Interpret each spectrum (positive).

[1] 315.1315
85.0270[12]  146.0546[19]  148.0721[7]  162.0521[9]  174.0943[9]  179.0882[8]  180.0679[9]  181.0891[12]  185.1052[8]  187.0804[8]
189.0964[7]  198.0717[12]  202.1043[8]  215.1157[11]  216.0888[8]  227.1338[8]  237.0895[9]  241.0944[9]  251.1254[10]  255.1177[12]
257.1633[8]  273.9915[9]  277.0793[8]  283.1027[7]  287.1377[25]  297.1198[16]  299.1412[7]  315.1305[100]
Precursor loses H2O to 297.1198. tR 253 s.

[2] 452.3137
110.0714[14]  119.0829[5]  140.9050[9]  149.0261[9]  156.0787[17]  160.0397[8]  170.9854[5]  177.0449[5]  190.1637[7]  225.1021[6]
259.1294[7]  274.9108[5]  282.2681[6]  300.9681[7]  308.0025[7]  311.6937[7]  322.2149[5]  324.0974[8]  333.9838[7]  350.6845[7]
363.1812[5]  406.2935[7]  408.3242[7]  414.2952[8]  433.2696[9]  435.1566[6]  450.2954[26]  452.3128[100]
Ion formula probably C27H43NNaO3+. This ion alone may not settle the call. tR 248 s.

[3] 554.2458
84.0511[5]  89.0581[18]  98.9842[5]  127.1058[6]  144.0986[5]  160.0397[10]  162.0366[6] [C6H6F2NO2+]  168.0977[7] [C4H14N3O4+]  175.0346[6]  201.0622[6] [C8H11NO5+•]
249.1451[6]  337.0429[5]  392.6678[7]  404.1206[6]  410.1238[5] [C22H19FN2O5+•]  439.0969[6]  454.2881[11]  455.2869[10]  464.2082[5]  499.8417[6]
500.2164[12] [C30H28F2N3O2+ loss of 3 H2O]  501.2145[7] [C30H30FN2O4+ loss of H4FNO]  502.2243[7]  518.2241[15] [C30H30F2N3O3+ loss of 2 H2O]  536.2343[12] [C30H32F2N3O4+ loss of H2O]  538.2827[10]  539.3063[5]  554.2432[100] [precursor]
Ion formula probably C30H34F2N3O5+. A better scan would help confirm this. tR 241 s.
Candidates for C30H33F2N3O5 [M+H]+, with the chance of each: Cc1ccc(NC(=O)c2ccnc(C(C)(F)F)c2)cc1-c1cc2c(c(C3CCOCC3)c1)NC(O)C(C)(CO)O2, p=0.10; other, p=0.90

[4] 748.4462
103.0496[5]  116.1050[10]  133.0860[5] [C6H13O3+]  134.0917[7]  158.0918[7]  158.1166[100] [C8H16NO2+]  159.1189[12]  178.1199[6]  254.9129[5]  272.1104[6]
321.9828[6]  327.2060[5]  341.1921[5]  363.0705[6] [C17H15O9+]  386.8798[8]  405.0670[5]  443.4762[6]  469.1552[5] [C18H29O14+]  572.3502[9]  574.3625[13]
588.2581[5]  590.3572[6]  644.0072[8]  678.1818[5]  729.3798[6]  745.3947[10]  746.4287[11]  748.4460[53] [precursor]
Ion formula probably C37H66NO14+. tR 243 s.
Candidates for C37H65NO14 [M+H]+, with the chance of each: erythromycin E, CCC1OC(=O)C2COC3(CC(C)(OC)C(O)C(C)O3)OC2C(C)C(OC2OC(C)CC(N(C)C)C2O)C(C)(O)CC(C)C(=O)C(C)C(O)C1(C)O, p=0.48; other, p=0.52

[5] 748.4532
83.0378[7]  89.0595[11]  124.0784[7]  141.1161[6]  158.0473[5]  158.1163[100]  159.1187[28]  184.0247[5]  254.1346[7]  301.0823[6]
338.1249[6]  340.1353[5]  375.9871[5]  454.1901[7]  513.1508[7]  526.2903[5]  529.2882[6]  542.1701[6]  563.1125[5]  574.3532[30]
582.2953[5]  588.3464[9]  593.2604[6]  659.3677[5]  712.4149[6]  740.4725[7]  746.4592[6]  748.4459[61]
Low-mass fragments fit 89.0595 C4H9O2+. tR 244 s.

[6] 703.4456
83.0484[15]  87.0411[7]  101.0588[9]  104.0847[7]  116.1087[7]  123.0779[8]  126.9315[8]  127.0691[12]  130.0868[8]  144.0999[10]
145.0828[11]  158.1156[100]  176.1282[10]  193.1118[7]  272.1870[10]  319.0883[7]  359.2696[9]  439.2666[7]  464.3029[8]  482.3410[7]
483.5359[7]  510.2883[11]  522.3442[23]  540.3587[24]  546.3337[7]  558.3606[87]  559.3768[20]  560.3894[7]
Low-mass fragments fit 130.0868 C6H12NO2+. tR 245 s.

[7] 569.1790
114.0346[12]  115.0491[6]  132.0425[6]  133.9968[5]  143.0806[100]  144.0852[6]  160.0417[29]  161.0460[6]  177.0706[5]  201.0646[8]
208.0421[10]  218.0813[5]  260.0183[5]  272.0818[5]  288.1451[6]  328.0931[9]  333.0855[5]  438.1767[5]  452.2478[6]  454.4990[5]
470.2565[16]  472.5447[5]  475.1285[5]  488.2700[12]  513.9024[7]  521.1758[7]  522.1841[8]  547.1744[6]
Low-mass fragments fit 143.0806 C6H11N2O2+, 115.0491 C4H7N2O2+. tR 249 s.

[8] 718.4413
81.0849[4]  83.0490[14] [C5H7O+]  89.0590[7] [C4H9O2+]  100.0774[5]  102.0549[4] [C4H8NO2+]  128.0721[4]  133.0896[4]  144.1009[100] [C7H14NO2+]  145.1001[6] [C11H13+]  158.1168[46] [C8H16NO2+]
170.1173[4] [C9H16NO2+]  171.1169[6] [C13H15+]  197.0240[4]  295.6850[4]  299.0974[4]  522.3428[6] [C29H48NO7+]  524.3222[6] [C28H46NO8+]  526.3496[5]  540.3472[6]  542.3322[9] [C28H48NO9+]
558.3585[17]  559.3702[5]  560.3454[17] [C28H50NO10+]  561.3615[6] [C29H53O10+]  677.5560[4]  700.4158[5]  716.4575[8]  718.4388[32] [precursor]
C36H64NO13+; most likely C36H63NO13 as [M+H]+. No structure assigned. tR 246 s.

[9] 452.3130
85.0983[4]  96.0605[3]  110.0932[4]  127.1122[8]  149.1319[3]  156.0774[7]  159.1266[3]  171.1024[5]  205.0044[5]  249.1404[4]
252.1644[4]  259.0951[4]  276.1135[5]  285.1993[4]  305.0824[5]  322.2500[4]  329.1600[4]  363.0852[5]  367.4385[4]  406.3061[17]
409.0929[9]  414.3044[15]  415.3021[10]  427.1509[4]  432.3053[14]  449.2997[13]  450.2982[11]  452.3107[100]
Precursor loses HF to 432.3053, CH2O2 to 406.3061. Low-mass fragments fit 149.1319 C11H17+, 127.1122 C8H15O+. tR 250 s.

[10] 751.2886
136.0388[9] [C7H6NO2+]  195.1390[10] [C9H20FO3+]  238.1059[7] [C12H16NO4+]  250.1022[60] [C17H13FN+]  262.1029[7] [C18H13FN+]  276.1123[26]  277.1227[15]  292.1464[22]  294.1568[8]  306.1322[7]
319.1701[7]  344.1496[13]  362.1561[9]  363.1534[8]  381.1691[8]  402.1803[7]  422.2094[26]  440.2225[99]  441.2260[52]  466.2005[100]
467.2009[30]  468.2104[7]  538.2549[7]  575.2521[54]  576.2604[42]  590.3616[7]  592.3642[21]  751.2931[39] [precursor]
C39H44FN2O12+; most likely C39H43FN2O12 as [M+H]+. No structure assigned. tR 257 s.
Candidates for C39H43FN2O12 [M+H]+, with the chance of each: CC(C)c1c(C(=O)Nc2ccc(OC3OC(C(=O)O)C(O)C(O)C3O)cc2)c(-c2ccccc2)c(-c2ccc(F)cc2)n1CCC(O)CC(O)CC(=O)O (in silico), p=0.06; CC(C)c1c(C(=O)Nc2ccccc2OC2OC(C(=O)O)C(O)C(O)C2O)c(-c2ccccc2)c(-c2ccc(F)cc2)n1CCC(O)CC(O)CC(=O)O (in silico), p=0.06; other, p=0.88

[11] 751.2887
98.0962[9] [C6H12N+]  116.1036[12]  158.1169[43] [C8H16NO2+]  238.1032[8] [C16H13FN+]  248.0859[6] [C17H11FN+]  249.0877[7]  250.0999[26]  251.1042[12]  276.1196[7]  277.1184[6]
292.1414[14]  293.1548[8]  380.1724[11]  381.1717[6]  416.2370[6]  422.2174[6]  440.2227[100]  441.2280[27]  466.2025[7]  467.2063[6]
572.3500[6]  574.3569[11]  575.2509[5]  575.3609[10]  590.3570[5]  748.4414[26]  749.4508[30]  751.2874[56] [precursor]
C39H44FN2O12+; most likely C39H43FN2O12 as [M+H]+. No structure assigned. A better scan would help confirm this. tR 239 s.
Candidates for C39H43FN2O12 [M+H]+, with the chance of each: CC(C)c1c(C(=O)Nc2ccc(OC3OC(C(=O)O)C(O)C(O)C3O)cc2)c(-c2ccccc2)c(-c2ccc(F)cc2)n1CCC(O)CC(O)CC(=O)O (in silico), p=0.05; CC(C)c1c(C(=O)Nc2ccccc2OC2OC(C(=O)O)C(O)C(O)C2O)c(-c2ccccc2)c(-c2ccc(F)cc2)n1CCC(O)CC(O)CC(=O)O (in silico), p=0.05; other, p=0.90

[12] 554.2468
111.0737[3]  127.1067[4]  133.0832[6]  148.0079[3] [C4H2F2N2O2+•]  160.0427[11] [C9H5FN2+•]  162.0314[4]  177.1163[6]  221.1411[3]  254.1434[3]  261.0342[10]
290.0691[3]  315.8647[4]  328.0509[3] [C16H8F2N3O3+]  332.1024[3]  336.8710[4]  395.2505[7] [C25H32FN2O+]  468.2452[3] [C27H32F2N3O2+ loss of C3H2O3]  500.2170[14]  501.2214[10]  502.2197[4]
502.2590[4]  518.2263[10] [C30H30F2N3O3+ loss of 2 H2O]  525.2037[5] [C28H29F2N3O5+•]  536.2291[4]  538.2237[4] [C30H32F2N2O5+•]  538.2818[5]  550.3383[3]  554.2472[100] [precursor]
Ion formula probably C30H34F2N3O5+. A better scan would help confirm this. tR 238 s.
Candidates for C30H33F2N3O5 [M+H]+, with the chance of each: Cc1ccc(NC(=O)c2ccnc(C(C)(F)F)c2)cc1-c1cc2c(c(C3CCOCC3)c1)NC(O)C(C)(CO)O2, p=0.10; other, p=0.90

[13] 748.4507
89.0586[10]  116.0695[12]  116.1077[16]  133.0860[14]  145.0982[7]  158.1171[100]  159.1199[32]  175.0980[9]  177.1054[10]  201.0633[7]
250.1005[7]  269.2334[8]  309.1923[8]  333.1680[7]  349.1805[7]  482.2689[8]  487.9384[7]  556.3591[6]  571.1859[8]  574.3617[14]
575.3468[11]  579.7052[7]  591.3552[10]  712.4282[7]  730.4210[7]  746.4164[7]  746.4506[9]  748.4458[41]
Low-mass fragments fit 133.0860 C6H13O3+, 116.1077 C6H14NO+, 116.0695 C5H10NO2+, 89.0586 C4H9O2+. tR 242 s.

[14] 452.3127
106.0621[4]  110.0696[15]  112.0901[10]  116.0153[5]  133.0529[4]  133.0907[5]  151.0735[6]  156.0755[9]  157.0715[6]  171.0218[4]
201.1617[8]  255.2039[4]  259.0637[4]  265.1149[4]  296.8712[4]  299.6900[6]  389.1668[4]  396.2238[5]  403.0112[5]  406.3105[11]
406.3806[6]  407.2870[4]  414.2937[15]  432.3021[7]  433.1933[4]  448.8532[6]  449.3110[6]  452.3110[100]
Ion formula probably C24H42N3O5+. A better scan would help confirm this. tR 253 s.

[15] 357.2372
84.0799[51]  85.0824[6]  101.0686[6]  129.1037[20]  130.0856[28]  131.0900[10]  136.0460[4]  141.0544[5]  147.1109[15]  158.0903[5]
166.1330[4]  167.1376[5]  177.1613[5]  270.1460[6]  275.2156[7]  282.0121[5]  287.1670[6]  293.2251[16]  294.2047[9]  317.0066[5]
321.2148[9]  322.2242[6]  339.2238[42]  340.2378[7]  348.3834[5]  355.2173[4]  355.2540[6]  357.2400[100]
Ion formula C18H33N2O5+; adduct and structure open. A better scan would help confirm this. tR 236 s.

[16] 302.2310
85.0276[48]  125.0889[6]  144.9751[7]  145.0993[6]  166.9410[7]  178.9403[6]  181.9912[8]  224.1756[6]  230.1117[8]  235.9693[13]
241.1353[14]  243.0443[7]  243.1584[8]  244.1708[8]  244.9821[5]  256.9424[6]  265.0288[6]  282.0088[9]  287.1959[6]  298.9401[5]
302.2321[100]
Ion formula C16H32NO4+; adduct and structure open. A better scan would help confirm this. tR 242 s.

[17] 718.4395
83.0479[10]  102.0890[4]  115.0750[11] [C6H11O2+]  116.1026[6]  127.0736[14]  144.0998[100]  145.1035[8]  158.1163[60] [C8H16NO2+]  177.1166[5]  302.2029[9]
399.2402[4]  497.5880[5]  522.3337[7]  523.3443[7] [C26H51O10+]  524.3259[11]  540.3611[6]  542.3304[21] [C28H48NO9+]  543.3372[10] [C25H51O12+]  550.0562[4]  558.3591[58]
559.3655[24]  560.3469[18]  562.3494[5]  686.4332[4]  698.4562[5]  700.4197[11]  716.4624[10]  718.4401[55] [precursor]
C36H64NO13+; most likely C36H63NO13 as [M+H]+. No structure assigned. tR 253 s.

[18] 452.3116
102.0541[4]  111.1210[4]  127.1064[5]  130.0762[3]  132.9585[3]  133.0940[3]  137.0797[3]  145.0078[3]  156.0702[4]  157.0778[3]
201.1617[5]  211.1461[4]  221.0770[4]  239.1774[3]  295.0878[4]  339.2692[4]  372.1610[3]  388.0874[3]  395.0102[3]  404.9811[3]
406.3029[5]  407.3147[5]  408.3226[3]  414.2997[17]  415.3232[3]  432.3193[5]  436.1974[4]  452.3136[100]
Precursor loses CO2 to 408.3226. Low-mass fragments fit 102.0541 C4H8NO2+. tR 249 s.

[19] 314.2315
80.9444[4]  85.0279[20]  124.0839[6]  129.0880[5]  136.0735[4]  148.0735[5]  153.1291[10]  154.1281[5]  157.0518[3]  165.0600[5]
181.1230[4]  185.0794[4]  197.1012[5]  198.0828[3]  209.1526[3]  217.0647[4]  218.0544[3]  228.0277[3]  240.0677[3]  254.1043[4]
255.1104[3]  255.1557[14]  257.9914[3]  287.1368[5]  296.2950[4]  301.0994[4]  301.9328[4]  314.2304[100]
Ion formula probably C17H32NO4+. A better scan would help confirm this. tR 254 s.

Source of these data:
Organism: Homo sapiens
MS platform: maXis
Study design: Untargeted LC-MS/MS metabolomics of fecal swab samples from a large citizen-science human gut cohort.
Material: feces
Clinical group: unhealthy (not otherwise specified)
Extract: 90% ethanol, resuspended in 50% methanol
Study: AmericanGut3K dataset
MassIVE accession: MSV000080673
